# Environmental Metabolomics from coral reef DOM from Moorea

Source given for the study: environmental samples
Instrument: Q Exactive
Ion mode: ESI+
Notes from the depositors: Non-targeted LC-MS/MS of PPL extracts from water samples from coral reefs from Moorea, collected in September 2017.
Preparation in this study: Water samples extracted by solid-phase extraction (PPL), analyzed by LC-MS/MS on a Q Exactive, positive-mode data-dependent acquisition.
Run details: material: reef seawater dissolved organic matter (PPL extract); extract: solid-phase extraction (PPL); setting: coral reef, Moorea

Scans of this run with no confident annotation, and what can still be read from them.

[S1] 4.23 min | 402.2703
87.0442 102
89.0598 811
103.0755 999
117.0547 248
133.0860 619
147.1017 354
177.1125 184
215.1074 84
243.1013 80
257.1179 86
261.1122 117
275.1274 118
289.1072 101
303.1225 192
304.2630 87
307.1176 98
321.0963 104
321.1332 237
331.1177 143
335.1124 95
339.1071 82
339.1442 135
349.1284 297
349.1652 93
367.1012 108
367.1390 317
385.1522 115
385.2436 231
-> Fragments with one fitting formula: 147.1017 C7H15O3+, 133.0860 C6H13O3+, 117.0547 C5H9O3+, 103.0755 C5H11O2+, 89.0598 C4H9O2+, 87.0442 C4H7O2+. Possible markers: 133.0860 (polyethylene glycol unit), 89.0598 (polyethylene glycol unit).

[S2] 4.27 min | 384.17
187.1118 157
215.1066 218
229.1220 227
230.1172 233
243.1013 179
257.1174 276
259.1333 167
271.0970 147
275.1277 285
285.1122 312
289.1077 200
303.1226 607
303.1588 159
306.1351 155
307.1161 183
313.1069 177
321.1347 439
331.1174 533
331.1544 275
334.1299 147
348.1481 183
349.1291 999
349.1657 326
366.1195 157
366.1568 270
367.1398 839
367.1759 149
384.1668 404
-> Likely metal adduct ion.

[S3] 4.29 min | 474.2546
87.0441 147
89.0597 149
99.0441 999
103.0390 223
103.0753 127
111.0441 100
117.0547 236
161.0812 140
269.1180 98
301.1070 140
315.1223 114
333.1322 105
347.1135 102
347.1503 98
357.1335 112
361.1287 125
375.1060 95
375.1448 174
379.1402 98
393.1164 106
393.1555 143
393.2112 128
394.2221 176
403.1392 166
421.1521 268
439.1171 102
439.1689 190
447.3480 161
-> Fragments with one fitting formula: 117.0547 C5H9O3+, 111.0441 C6H7O2+, 103.0390 C4H7O3+, 99.0441 C5H7O2+, 89.0597 C4H9O2+, 87.0441 C4H7O2+.

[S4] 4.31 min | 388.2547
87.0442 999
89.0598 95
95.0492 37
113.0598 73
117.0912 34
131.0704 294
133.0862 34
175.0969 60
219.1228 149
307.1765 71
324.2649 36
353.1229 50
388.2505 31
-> Fragments with one fitting formula: 131.0704 C6H11O3+, 113.0598 C6H9O2+, 89.0598 C4H9O2+, 87.0442 C4H7O2+.

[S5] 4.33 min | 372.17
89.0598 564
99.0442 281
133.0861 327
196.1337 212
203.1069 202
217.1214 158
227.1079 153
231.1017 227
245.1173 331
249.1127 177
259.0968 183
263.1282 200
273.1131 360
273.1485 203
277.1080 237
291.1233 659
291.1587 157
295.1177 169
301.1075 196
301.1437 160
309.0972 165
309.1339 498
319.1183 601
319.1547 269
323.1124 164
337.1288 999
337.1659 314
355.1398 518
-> Probably not a sample metabolite as such: calcium adduct ion, CaC16H30NO6+.

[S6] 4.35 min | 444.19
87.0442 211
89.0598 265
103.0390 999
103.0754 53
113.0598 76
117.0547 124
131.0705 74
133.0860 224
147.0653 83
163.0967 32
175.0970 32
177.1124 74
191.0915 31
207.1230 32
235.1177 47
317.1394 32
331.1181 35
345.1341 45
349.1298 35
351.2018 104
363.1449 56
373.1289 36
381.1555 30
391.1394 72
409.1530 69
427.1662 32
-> Fragments with one fitting formula: 133.0860 C6H13O3+, 131.0705 C6H11O3+, 117.0547 C5H9O3+, 113.0598 C6H9O2+, 103.0754 C5H11O2+, 103.0390 C4H7O3+, 89.0598 C4H9O2+, 87.0442 C4H7O2+. Possible markers: 133.0860 (polyethylene glycol unit), 89.0598 (polyethylene glycol unit).

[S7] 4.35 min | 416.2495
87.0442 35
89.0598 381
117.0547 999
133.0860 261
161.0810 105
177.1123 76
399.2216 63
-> Fragments with one fitting formula: 133.0860 C6H13O3+, 117.0547 C5H9O3+, 89.0598 C4H9O2+. Possible markers: 133.0860 (polyethylene glycol unit), 89.0598 (polyethylene glycol unit).

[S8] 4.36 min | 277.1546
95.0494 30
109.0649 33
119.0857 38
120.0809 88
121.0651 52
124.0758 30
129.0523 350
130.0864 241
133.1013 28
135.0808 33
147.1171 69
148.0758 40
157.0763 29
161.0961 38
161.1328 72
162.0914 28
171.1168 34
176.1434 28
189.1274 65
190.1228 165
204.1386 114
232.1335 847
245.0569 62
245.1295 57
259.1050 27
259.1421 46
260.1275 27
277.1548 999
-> Fragments with one fitting formula: 161.1328 C12H17+, 147.1171 C11H15+, 130.0864 C6H12NO2+, 121.0651 C8H9O+, 120.0809 C8H10N+.

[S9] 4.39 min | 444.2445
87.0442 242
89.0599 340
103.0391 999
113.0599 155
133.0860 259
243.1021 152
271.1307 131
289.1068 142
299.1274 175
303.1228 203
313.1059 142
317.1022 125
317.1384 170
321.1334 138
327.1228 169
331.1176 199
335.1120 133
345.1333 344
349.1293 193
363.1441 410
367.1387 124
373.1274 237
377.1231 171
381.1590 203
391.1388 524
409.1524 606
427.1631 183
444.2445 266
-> Fragments with one fitting formula: 133.0860 C6H13O3+, 113.0599 C6H9O2+, 103.0391 C4H7O3+, 89.0599 C4H9O2+, 87.0442 C4H7O2+. Possible markers: 133.0860 (polyethylene glycol unit), 89.0599 (polyethylene glycol unit).

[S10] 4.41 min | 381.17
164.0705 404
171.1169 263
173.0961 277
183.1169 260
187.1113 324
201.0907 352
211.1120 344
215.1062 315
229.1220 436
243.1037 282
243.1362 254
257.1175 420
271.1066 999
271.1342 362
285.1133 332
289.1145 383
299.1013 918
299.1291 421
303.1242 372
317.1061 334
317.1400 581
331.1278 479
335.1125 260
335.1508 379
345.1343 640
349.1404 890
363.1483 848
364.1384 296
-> Probably not a sample metabolite as such: calcium adduct ion, CaC17H29N2O5+.

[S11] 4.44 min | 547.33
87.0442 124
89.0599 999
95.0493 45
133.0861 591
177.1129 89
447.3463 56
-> Fragments with one fitting formula: 133.0861 C6H13O3+, 89.0599 C4H9O2+, 87.0442 C4H7O2+. Possible markers: 133.0861 (polyethylene glycol unit), 89.0599 (polyethylene glycol unit).

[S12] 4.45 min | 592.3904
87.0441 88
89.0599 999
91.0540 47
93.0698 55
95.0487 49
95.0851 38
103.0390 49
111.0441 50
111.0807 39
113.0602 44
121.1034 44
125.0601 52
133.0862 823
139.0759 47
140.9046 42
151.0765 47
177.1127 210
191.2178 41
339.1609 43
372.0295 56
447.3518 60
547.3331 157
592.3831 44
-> Fragments with one fitting formula: 133.0862 C6H13O3+, 125.0601 C7H9O2+, 111.0441 C6H7O2+, 93.0698 C7H9+, 89.0599 C4H9O2+, 87.0441 C4H7O2+. Possible markers: 133.0862 (polyethylene glycol unit), 89.0599 (polyethylene glycol unit).

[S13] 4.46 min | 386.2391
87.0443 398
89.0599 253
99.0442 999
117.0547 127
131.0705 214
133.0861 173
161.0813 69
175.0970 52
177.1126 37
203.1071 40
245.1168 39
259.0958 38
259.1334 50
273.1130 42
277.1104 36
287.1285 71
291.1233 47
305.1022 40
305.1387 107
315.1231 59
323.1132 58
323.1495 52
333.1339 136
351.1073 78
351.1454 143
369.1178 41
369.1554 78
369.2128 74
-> Fragments with one fitting formula: 133.0861 C6H13O3+, 131.0705 C6H11O3+, 117.0547 C5H9O3+, 99.0442 C5H7O2+, 89.0599 C4H9O2+, 87.0443 C4H7O2+. Possible markers: 133.0861 (polyethylene glycol unit), 89.0599 (polyethylene glycol unit).

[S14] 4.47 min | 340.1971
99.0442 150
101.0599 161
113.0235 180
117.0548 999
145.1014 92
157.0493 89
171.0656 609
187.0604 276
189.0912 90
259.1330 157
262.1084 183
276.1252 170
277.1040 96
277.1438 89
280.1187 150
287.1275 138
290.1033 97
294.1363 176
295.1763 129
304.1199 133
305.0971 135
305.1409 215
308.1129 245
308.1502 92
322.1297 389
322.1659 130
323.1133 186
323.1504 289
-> Fragments with one fitting formula: 117.0548 C5H9O3+, 113.0235 C5H5O3+, 101.0599 C5H9O2+, 99.0442 C5H7O2+.

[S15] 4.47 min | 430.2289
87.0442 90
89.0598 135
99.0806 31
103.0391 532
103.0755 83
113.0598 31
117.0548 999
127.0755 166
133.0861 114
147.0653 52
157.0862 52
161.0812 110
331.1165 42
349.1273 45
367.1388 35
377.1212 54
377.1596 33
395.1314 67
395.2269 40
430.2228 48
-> Fragments with one fitting formula: 161.0812 C7H13O4+, 157.0862 C8H13O3+, 133.0861 C6H13O3+, 127.0755 C7H11O2+, 117.0548 C5H9O3+, 103.0755 C5H11O2+, 103.0391 C4H7O3+, 89.0598 C4H9O2+, 87.0442 C4H7O2+.

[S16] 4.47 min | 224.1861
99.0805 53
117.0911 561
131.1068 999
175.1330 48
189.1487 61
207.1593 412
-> No annotation.

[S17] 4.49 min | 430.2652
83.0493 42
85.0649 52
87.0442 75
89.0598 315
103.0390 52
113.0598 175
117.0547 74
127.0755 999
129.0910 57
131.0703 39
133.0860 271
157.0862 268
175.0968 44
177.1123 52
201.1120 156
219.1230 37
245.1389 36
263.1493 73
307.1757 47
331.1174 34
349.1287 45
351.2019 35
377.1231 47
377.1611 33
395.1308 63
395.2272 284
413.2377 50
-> Fragments with one fitting formula: 157.0862 C8H13O3+, 133.0860 C6H13O3+, 129.0910 C7H13O2+, 127.0755 C7H11O2+, 117.0547 C5H9O3+, 113.0598 C6H9O2+, 103.0390 C4H7O3+, 89.0598 C4H9O2+, 87.0442 C4H7O2+, 85.0649 C5H9O+. Possible markers: 133.0860 (polyethylene glycol unit), 89.0598 (polyethylene glycol unit).

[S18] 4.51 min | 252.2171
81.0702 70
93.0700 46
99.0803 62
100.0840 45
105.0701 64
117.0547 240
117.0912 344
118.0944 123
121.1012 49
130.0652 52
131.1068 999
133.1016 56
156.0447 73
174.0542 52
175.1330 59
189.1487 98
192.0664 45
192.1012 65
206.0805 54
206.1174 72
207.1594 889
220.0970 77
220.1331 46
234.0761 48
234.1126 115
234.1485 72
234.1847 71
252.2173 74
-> Unassigned.

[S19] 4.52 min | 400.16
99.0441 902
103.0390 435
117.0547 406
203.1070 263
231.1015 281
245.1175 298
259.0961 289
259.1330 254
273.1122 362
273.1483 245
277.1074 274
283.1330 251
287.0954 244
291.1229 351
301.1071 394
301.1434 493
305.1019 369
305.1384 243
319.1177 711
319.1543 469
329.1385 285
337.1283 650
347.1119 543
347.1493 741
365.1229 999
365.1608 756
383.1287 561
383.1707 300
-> Fragments with one fitting formula: 117.0547 C5H9O3+, 103.0390 C4H7O3+, 99.0441 C5H7O2+.
